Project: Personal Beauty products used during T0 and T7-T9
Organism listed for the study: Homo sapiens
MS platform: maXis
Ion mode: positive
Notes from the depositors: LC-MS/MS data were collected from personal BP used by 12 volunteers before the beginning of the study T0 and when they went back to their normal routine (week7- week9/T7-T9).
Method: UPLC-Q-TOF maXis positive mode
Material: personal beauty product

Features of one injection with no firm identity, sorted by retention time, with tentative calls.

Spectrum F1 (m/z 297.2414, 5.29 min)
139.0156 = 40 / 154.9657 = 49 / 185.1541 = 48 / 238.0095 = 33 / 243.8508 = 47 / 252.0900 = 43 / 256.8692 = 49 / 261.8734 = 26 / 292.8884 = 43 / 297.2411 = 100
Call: Tentative composition C18H33O3+. A better scan would help confirm this. Much of the strong signal is not assigned to this ion.

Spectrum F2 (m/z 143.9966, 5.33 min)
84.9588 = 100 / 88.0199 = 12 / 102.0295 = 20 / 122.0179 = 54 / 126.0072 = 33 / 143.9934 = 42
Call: Likely inorganic or metal-containing ion. A better scan would help confirm this. Estimated probability 0.64.

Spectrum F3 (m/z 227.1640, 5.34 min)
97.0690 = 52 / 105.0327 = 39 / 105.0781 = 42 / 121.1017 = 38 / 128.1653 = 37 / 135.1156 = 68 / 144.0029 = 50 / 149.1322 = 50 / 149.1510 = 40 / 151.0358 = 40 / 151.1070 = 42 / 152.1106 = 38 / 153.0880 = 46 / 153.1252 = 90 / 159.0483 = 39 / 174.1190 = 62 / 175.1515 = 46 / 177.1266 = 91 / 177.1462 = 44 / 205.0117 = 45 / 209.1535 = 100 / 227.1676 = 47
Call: Ion formula C13H23O3+; adduct and structure open. Much of the strong signal is not assigned to this ion.

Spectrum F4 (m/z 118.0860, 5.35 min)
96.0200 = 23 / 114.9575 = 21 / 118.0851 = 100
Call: Tentative composition C5H12NO2+. A better scan would help confirm this.

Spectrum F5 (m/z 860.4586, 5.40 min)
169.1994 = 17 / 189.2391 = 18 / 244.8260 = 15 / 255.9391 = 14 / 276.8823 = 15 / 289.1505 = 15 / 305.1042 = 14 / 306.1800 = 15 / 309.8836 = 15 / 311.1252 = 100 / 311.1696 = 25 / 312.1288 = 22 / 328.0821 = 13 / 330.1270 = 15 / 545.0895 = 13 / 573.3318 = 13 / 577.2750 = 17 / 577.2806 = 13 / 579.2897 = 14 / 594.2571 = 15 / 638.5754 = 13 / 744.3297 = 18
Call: Tentative composition C42H70NO17+. A better scan would help confirm this. Estimated probability 0.63.
Peak formulas, by exact mass: 594.2571 = C22H44NO17+ | 577.2806 = C27H45O13+ | 330.1270 = C25H16N+ | 328.0821 = C17H14NO6+ | 311.1696 = C13H27O8+ | 311.1252 = C19H19O4+

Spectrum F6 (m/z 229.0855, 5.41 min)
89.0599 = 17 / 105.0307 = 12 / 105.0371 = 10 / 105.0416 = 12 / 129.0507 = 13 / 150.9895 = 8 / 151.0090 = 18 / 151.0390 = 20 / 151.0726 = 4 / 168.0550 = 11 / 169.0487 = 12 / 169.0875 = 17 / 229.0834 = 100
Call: Tentative composition C14H13O3+.

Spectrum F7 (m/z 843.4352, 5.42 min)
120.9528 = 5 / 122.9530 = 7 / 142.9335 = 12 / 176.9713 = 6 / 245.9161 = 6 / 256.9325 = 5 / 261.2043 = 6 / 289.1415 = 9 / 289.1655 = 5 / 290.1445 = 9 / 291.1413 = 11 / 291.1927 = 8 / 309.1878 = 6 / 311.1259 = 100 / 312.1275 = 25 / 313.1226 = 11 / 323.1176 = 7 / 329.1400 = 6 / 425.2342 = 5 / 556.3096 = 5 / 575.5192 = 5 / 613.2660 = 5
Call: Tentative composition C42H67O17+. This ion alone may not settle the call. Estimated probability 0.54.
Peak formulas, by exact mass: 613.2660 = C26H45O16+ | 329.1400 = C19H21O5+ | 313.1226 = C22H17O2+ | 311.1259 = C19H19O4+ | 309.1878 = C14H29O7+ | 291.1927 = C18H27O3+ | 291.1413 = C13H23O7+ | 289.1655 = C14H25O6+ | 289.1415 = C17H21O4+ | 261.2043 = C14H29O4+

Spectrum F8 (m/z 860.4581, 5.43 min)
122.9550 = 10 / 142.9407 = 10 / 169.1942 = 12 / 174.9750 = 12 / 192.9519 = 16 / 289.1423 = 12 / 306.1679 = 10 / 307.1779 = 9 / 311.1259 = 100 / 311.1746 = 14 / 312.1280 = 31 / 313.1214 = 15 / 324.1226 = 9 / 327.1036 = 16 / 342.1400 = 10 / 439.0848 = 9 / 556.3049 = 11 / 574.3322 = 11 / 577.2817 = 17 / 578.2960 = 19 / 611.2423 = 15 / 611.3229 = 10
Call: Tentative composition C42H70NO17+. A better scan would help confirm this. Estimated probability 0.61.
Peak formulas, by exact mass: 611.3229 = C28H51O14+ | 578.2960 = C30H44NO10+ | 577.2817 = C27H45O13+ | 439.0848 = C19H19O12+ | 342.1400 = C12H24NO10+ | 324.1226 = C19H18NO4+ | 313.1214 = C22H17O2+ | 311.1259 = C19H19O4+ | 306.1679 = C17H24NO4+ | 289.1423 = C17H21O4+ | 169.1942 = C12H25+

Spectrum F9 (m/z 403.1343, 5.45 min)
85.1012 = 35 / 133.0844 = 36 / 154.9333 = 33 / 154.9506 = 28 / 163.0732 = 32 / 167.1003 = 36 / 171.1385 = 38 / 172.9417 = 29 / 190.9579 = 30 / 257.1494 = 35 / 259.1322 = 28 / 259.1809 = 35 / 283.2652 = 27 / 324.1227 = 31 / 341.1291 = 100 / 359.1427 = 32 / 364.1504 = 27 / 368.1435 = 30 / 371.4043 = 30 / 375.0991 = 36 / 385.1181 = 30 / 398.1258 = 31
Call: Losses from the precursor: CO2 to 359.1427. Small ions: 85.1012 C6H13+.

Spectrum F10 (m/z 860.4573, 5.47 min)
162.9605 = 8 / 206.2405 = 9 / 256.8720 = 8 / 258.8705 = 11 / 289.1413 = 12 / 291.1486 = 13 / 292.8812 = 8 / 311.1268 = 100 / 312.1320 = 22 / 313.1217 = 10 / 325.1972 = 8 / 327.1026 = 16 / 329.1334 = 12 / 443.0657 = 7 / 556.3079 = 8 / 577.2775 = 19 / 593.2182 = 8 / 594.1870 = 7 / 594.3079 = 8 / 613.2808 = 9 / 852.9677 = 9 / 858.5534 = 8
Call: Tentative composition C42H70NO17+. A better scan would help confirm this. Estimated probability 0.57.
Peak formulas, by exact mass: 613.2808 = C30H45O13+ | 594.3079 = C27H48NO13+ | 443.0657 = C14H19O16+ | 329.1334 = C26H17+ | 327.1026 = C22H15O3+ | 325.1972 = C25H25+ | 313.1217 = C22H17O2+ | 311.1268 = C19H19O4+ | 289.1413 = C17H21O4+

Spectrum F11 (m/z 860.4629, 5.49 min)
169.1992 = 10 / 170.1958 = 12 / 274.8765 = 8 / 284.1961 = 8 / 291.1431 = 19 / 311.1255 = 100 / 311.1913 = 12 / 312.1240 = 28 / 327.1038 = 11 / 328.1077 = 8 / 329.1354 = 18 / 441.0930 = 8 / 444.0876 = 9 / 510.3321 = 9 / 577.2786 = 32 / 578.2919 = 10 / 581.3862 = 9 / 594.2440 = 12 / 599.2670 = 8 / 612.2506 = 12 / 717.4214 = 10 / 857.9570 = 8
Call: Tentative composition C42H70NO17+. A better scan would help confirm this. Estimated probability 0.64.
Peak formulas, by exact mass: 612.2506 = C25H42NO16+ | 599.2670 = C29H43O13+ | 594.2440 = C25H40NO15+ | 581.3862 = C29H57O11+ | 329.1354 = C19H21O5+ | 312.1240 = C18H18NO4+ | 311.1255 = C19H19O4+ | 291.1431 = C13H23O7+

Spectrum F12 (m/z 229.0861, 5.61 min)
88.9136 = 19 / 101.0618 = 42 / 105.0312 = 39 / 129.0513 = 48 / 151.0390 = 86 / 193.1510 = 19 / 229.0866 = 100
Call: [M+H]+ of C14H12O3; a weak lead is oxybenzone, COc1ccc(C(=O)c2ccccc2)c(O)c1 or something close to it.

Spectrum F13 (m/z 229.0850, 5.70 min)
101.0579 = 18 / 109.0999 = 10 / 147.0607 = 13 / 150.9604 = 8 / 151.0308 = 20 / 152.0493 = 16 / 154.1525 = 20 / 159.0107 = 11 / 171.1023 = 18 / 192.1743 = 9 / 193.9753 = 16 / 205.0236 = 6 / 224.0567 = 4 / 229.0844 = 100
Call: Ion formula C14H13O3+; adduct and structure open. A better scan would help confirm this. Much of the strong signal is not assigned to this ion.

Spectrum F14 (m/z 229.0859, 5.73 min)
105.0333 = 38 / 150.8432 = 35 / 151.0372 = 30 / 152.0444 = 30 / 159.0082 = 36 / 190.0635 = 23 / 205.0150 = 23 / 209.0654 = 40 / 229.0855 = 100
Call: Ion C14H13O3+, likely [M+H]+ of C14H12O3; structure open.

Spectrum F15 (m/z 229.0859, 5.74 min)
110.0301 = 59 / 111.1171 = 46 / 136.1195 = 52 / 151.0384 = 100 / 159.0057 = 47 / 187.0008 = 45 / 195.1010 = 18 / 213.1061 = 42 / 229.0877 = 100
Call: Tentative composition C14H13O3+. Much of the strong signal is not assigned to this ion.

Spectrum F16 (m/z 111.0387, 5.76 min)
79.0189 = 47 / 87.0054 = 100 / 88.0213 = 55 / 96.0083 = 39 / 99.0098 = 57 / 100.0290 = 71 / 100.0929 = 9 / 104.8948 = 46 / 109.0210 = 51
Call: Not annotated.

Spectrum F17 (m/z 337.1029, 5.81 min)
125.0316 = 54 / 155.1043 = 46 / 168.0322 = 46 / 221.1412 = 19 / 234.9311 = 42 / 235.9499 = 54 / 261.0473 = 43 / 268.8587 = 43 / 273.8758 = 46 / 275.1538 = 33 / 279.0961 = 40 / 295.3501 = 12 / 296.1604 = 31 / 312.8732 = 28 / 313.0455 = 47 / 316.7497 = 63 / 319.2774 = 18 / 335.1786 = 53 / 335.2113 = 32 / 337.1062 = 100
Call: Tentative composition C18H18NaO5+. This ion alone may not settle the call. Much of the strong signal is not assigned to this ion.

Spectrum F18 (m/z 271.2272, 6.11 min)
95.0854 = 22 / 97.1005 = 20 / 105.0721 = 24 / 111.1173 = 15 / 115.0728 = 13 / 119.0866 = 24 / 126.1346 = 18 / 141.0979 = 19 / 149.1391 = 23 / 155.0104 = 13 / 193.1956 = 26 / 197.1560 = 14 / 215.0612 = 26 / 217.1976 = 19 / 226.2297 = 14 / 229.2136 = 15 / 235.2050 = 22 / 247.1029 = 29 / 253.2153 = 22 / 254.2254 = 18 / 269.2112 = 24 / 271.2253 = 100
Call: Tentative composition C16H31O3+.

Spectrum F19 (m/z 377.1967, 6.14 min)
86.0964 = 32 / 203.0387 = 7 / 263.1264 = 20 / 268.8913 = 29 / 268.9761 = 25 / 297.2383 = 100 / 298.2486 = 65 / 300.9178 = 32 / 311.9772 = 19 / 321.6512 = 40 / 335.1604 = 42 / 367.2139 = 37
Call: Losses from the precursor: SO3 to 297.2383. Small ions: 86.0964 C5H12N+. Possible markers: 86.0964 (leucine or isoleucine immonium).

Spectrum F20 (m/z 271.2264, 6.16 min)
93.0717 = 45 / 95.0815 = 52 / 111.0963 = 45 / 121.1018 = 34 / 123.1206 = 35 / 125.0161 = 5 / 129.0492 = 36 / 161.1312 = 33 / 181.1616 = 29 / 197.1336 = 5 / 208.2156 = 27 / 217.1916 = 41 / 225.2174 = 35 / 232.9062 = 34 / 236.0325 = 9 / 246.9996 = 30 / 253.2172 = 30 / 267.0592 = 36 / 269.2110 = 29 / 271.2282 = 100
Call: Ion formula C16H31O3+; adduct and structure open. A better scan would help confirm this.

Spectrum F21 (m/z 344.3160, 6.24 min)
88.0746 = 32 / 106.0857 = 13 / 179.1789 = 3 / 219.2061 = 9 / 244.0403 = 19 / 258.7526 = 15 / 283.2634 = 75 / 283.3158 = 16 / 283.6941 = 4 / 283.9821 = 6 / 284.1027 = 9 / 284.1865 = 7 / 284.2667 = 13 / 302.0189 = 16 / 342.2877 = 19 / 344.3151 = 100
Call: Ion C20H42NO3+, likely [M+H]+ of C20H41NO3; structure open. Estimated probability 0.78.
Chance of each structure for C20H41NO3 [M+H]+: N,N-bis(2-hydroxyethyl)hexadecanamide, CCCCCCCCCCCCCCCC(=O)N(CCO)CCO 0.44 | other 0.56
Peak formulas, by exact mass: 344.3151 = C20H42NO3+ (precursor) | 283.2634 = C18H35O2+ | 179.1789 = C13H23+ | 106.0857 = C4H12NO2+ | 88.0746 = C4H10NO+

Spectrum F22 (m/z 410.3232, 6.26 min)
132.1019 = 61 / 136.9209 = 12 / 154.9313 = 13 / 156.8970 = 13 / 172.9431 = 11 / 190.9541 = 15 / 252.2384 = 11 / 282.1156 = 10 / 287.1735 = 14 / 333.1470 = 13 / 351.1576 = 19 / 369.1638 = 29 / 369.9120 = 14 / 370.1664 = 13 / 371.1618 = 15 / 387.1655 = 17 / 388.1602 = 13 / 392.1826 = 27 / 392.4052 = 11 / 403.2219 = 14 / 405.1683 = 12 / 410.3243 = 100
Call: Tentative composition C22H45NNaO4+. A better scan would help confirm this. Much of the strong signal is not assigned to this ion.
